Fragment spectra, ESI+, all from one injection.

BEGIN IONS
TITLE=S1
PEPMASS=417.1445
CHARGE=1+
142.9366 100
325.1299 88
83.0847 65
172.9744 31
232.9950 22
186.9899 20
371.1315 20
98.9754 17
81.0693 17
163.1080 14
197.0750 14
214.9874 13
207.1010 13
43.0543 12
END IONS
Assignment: Fragments with one fitting formula: 81.0693 C6H9+, 43.0543 C3H7+.

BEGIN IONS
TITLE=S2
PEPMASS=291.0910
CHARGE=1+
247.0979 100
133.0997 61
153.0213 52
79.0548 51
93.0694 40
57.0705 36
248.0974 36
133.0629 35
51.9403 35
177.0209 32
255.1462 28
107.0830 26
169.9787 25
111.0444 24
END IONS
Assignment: Fragments with one fitting formula: 93.0694 C7H9+.

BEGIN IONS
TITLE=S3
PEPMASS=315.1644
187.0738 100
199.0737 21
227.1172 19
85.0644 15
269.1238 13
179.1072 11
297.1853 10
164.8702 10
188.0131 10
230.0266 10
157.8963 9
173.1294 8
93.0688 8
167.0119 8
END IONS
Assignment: Fragments with one fitting formula: 85.0644 C5H9O+.

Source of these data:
Source: Homo sapiens
Acquired on: 6545 Q-TOF LC/MS
Study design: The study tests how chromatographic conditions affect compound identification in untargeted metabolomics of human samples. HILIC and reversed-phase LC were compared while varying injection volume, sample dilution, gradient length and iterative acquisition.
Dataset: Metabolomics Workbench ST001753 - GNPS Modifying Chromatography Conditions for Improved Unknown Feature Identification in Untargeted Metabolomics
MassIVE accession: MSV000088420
